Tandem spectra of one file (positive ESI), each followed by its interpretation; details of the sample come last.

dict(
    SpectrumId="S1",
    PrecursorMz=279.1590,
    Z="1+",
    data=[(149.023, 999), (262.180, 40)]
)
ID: C16H23O4+; most likely C16H22O4 as [M+H]+. No structure assigned. Estimated probability 0.98. Elutes at 10.1 min.
Chance of each structure for C16H22O4 [M+H]+: Dibutyl phthalate, CCCCOC(=O)c1ccccc1C(=O)OCCCC: 30%; Diisobutyl phthalate, CC(C)COC(=O)c1ccccc1C(=O)OCC(C)C: 11%; MEHP, CCCCC(CC)COC(=O)c1ccccc1C(=O)O: 7%; Octyl hydrogen phthalate, CCCCCCCCOC(=O)c1ccccc1C(=O)O: 5%; something else: 47%

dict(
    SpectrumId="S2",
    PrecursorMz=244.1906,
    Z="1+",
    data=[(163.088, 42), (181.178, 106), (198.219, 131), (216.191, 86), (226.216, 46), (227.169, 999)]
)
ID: The ion is C13H26NO3+. A better scan would help confirm this. Much of the strong signal is not assigned to this ion. Elutes at 10.4 min.

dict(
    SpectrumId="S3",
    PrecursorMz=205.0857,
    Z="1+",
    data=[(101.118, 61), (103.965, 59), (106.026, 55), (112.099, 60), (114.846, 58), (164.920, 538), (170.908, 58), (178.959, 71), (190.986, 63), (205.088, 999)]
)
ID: Likely inorganic or metal-containing ion. A better scan would help confirm this. Estimated probability 0.78. Elutes at 10.4 min.

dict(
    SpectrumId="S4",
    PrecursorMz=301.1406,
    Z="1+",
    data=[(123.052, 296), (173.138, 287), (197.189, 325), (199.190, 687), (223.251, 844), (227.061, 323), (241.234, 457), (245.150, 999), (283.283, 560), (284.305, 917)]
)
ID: The ion is C16H22NaO4+. Another ion of the same compound would help confirm this. Elutes at 10.5 min.

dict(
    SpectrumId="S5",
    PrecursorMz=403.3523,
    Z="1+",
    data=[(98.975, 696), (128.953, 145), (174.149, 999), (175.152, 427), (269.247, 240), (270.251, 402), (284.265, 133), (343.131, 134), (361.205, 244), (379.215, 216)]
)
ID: By mass alone: 174.149 C9H20NO2+. Elutes at 10.5 min.

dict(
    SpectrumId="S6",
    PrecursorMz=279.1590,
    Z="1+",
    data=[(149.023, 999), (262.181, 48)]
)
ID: C16H23O4+; most likely C16H22O4 as [M+H]+. No structure assigned. Estimated probability 0.74. Elutes at 10.5 min.
Chance of each structure for C16H22O4 [M+H]+: Dibutyl phthalate, CCCCOC(=O)c1ccccc1C(=O)OCCCC: 29%; Diisobutyl phthalate, CC(C)COC(=O)c1ccccc1C(=O)OCC(C)C: 7%; Octyl hydrogen phthalate, CCCCCCCCOC(=O)c1ccccc1C(=O)O: 5%; something else: 59%

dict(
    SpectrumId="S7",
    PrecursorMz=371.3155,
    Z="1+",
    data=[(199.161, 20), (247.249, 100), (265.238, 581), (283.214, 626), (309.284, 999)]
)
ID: The ion is C22H43O4+. A better scan would help confirm this. Much of the strong signal is not assigned to this ion. Elutes at 10.6 min.

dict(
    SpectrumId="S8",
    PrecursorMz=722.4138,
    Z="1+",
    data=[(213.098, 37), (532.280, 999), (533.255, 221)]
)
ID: [M+Na]+ of C42H57N3O6; best candidate, uncertain: Antioxidant TH-1790, Cc1cc(C(C)(C)C)c(O)c(C)c1Cn1c(=O)n(Cc2c(C)cc(C(C)(C)C)c(O)c2C)c(=O)n(Cc2c(C)cc(C(C)(C)C)c(O)c2C)c1=O. Likely class: Benzene and substituted derivatives. A better scan would help confirm this. Estimated probability 0.53. Elutes at 10.6 min.
Chance of each structure for C42H57N3O6 [M+Na]+: Antioxidant TH-1790, Cc1cc(C(C)(C)C)c(O)c(C)c1Cn1c(=O)n(Cc2c(C)cc(C(C)(C)C)c(O)c2C)c(=O)n(Cc2c(C)cc(C(C)(C)C)c(O)c2C)c1=O: 53%; CCc1cc(Cn2c(=O)n(Cc3cc(CC)c(O)c(C(C)(C)C)c3)c(=O)n(Cc3cc(CC)c(O)c(C(C)(C)C)c3)c2=O)cc(C(C)(C)C)c1O: 3%; CC(C)c1cc(Cn2c(=O)n(Cc3cc(C(C)C)c(O)c(C(C)C)c3)c(=O)n(Cc3cc(C(C)C)c(O)c(C(C)C)c3)c2=O)cc(C(C)C)c1O: 3%; something else: 41%

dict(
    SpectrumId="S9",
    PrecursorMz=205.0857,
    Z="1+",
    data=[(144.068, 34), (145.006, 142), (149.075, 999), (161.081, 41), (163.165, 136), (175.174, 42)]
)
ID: Tentative composition C12H13O3+. Much of the strong signal is not assigned to this ion. Elutes at 10.7 min.

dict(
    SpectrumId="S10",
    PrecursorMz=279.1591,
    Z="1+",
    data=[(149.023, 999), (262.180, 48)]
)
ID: C16H23O4+; most likely C16H22O4 as [M+H]+. No structure assigned. Estimated probability 0.98. Elutes at 10.8 min.
Chance of each structure for C16H22O4 [M+H]+: Dibutyl phthalate, CCCCOC(=O)c1ccccc1C(=O)OCCCC: 30%; Diisobutyl phthalate, CC(C)COC(=O)c1ccccc1C(=O)OCC(C)C: 11%; MEHP, CCCCC(CC)COC(=O)c1ccccc1C(=O)O: 7%; Octyl hydrogen phthalate, CCCCCCCCOC(=O)c1ccccc1C(=O)O: 5%; something else: 47%

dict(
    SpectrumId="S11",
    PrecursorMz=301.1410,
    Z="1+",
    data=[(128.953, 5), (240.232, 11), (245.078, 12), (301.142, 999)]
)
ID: Precursor loses C4H8 to 245.078. The ion is C16H22NaO4+. Elutes at 10.8 min.

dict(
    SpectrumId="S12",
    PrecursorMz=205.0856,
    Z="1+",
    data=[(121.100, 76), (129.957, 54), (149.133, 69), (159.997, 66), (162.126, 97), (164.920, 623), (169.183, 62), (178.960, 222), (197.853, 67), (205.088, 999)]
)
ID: Likely inorganic or metal-containing ion. A better scan would help confirm this. Estimated probability 0.78. Elutes at 10.9 min.

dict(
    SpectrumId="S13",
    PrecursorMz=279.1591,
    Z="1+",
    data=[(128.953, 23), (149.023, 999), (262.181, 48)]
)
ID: C16H23O4+; most likely C16H22O4 as [M+H]+. No structure assigned. Likely class: Benzene and substituted derivatives. Estimated probability 0.98. Elutes at 11.0 min.
Chance of each structure for C16H22O4 [M+H]+: Dibutyl phthalate, CCCCOC(=O)c1ccccc1C(=O)OCCCC: 30%; Diisobutyl phthalate, CC(C)COC(=O)c1ccccc1C(=O)OCC(C)C: 11%; MEHP, CCCCC(CC)COC(=O)c1ccccc1C(=O)O: 7%; Octyl hydrogen phthalate, CCCCCCCCOC(=O)c1ccccc1C(=O)O: 5%; something else: 47%

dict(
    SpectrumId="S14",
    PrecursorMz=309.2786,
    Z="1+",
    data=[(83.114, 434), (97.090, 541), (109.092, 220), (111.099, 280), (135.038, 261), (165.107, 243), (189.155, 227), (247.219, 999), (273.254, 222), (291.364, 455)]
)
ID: Tentative composition C20H37O2+. Much of the strong signal is not assigned to this ion. Elutes at 11.0 min.

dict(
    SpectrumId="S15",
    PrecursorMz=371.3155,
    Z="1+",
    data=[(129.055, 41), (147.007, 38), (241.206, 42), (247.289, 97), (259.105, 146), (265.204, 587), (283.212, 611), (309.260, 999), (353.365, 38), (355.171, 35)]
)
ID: The ion is C22H43O4+. A better scan would help confirm this. Much of the strong signal is not assigned to this ion. Elutes at 11.1 min.

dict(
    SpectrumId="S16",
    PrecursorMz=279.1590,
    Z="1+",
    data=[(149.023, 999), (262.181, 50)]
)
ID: C16H23O4+; most likely C16H22O4 as [M+H]+. No structure assigned. Estimated probability 0.98. Elutes at 11.1 min.
Chance of each structure for C16H22O4 [M+H]+: Dibutyl phthalate, CCCCOC(=O)c1ccccc1C(=O)OCCCC: 30%; Diisobutyl phthalate, CC(C)COC(=O)c1ccccc1C(=O)OCC(C)C: 11%; MEHP, CCCCC(CC)COC(=O)c1ccccc1C(=O)O: 7%; Octyl hydrogen phthalate, CCCCCCCCOC(=O)c1ccccc1C(=O)O: 5%; something else: 47%

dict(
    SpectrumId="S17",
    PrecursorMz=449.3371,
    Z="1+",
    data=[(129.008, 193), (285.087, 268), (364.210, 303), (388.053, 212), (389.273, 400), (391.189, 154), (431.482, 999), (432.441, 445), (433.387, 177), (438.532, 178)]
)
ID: Tentative composition C26H45N2O4+. A better scan would help confirm this. Much of the strong signal is not assigned to this ion. Elutes at 11.1 min.

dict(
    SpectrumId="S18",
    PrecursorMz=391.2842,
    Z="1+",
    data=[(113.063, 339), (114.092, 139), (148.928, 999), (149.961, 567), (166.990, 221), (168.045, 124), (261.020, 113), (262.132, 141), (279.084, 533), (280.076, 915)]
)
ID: Tentative composition C24H39O4+. A better scan would help confirm this. Much of the strong signal is not assigned to this ion. Elutes at 11.2 min.

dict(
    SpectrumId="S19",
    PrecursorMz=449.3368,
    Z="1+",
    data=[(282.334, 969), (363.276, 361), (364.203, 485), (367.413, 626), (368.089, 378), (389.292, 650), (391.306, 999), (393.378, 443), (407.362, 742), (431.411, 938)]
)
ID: Tentative composition C26H45N2O4+. A better scan would help confirm this. Much of the strong signal is not assigned to this ion. Elutes at 11.3 min.

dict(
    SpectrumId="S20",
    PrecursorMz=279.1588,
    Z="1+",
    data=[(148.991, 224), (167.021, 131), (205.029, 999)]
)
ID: The ion is C16H23O4+. A better scan would help confirm this. Much of the strong signal is not assigned to this ion. Elutes at 11.3 min.

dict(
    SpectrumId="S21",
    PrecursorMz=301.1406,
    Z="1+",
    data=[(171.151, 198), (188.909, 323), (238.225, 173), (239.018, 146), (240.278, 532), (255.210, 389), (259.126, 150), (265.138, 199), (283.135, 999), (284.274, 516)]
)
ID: The ion is C16H22NaO4+. Another ion of the same compound would help confirm this. Elutes at 11.3 min.

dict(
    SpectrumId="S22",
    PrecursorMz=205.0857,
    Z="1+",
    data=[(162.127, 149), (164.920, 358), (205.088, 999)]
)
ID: Likely inorganic or metal-containing ion. A better scan would help confirm this. Estimated probability 0.78. Elutes at 11.3 min.

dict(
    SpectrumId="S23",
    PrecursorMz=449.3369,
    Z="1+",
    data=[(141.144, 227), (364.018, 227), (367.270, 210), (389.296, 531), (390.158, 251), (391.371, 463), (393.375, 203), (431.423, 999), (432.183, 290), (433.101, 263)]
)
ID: Tentative composition C26H45N2O4+. A better scan would help confirm this. Much of the strong signal is not assigned to this ion. Elutes at 11.4 min.

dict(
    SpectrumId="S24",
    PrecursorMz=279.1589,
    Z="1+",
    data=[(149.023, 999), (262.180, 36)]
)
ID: C16H23O4+; most likely C16H22O4 as [M+H]+. No structure assigned. Estimated probability 0.99. Elutes at 11.4 min.
Chance of each structure for C16H22O4 [M+H]+: Dibutyl phthalate, CCCCOC(=O)c1ccccc1C(=O)OCCCC: 30%; Diisobutyl phthalate, CC(C)COC(=O)c1ccccc1C(=O)OCC(C)C: 7%; MEHP, CCCCC(CC)COC(=O)c1ccccc1C(=O)O: 5%; something else: 58%

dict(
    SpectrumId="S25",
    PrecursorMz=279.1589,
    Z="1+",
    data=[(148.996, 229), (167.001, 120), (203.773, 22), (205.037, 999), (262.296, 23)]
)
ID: The ion is C16H23O4+. A better scan would help confirm this. Much of the strong signal is not assigned to this ion. Elutes at 11.4 min.

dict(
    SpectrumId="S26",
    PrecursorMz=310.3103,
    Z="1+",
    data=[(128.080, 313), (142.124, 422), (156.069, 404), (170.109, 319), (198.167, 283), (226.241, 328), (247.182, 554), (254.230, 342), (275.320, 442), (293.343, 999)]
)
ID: Tentative composition C20H40NO+. A better scan would help confirm this. Elutes at 11.5 min.

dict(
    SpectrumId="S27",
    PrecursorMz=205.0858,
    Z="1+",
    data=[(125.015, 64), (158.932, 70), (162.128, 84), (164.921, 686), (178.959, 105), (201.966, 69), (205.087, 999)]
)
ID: Likely inorganic or metal-containing ion. A better scan would help confirm this. Estimated probability 0.78. Elutes at 11.5 min.

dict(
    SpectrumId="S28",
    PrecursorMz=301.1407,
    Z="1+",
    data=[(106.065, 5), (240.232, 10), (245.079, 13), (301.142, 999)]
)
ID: Precursor loses C4H8 to 245.079. Tentative composition C16H22NaO4+. Elutes at 11.5 min.

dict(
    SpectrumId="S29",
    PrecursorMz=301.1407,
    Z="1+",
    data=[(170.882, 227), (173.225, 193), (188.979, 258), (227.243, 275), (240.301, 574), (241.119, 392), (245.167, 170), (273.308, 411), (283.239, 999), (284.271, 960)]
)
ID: The ion is C16H22NaO4+. A better scan would help confirm this. Elutes at 11.5 min.

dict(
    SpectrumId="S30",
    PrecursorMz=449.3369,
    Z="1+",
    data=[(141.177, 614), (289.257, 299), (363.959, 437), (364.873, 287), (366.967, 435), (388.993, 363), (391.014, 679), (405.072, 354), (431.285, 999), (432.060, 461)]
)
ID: Tentative composition C26H45N2O4+. A better scan would help confirm this. Much of the strong signal is not assigned to this ion. Elutes at 11.6 min.

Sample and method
Organism: Homo sapiens
Acquired on: LTQ Orbitrap Velos
Run details: treatment: Zika virus infection; method: positive ion mode lipidomics, LC-MS/MS; strain: Huh7 cell line; material: cultured cells (lipid extract); time: 24 h post infection
Dataset: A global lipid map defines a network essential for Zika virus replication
Keywords: lipidomics, Zika virus
Repository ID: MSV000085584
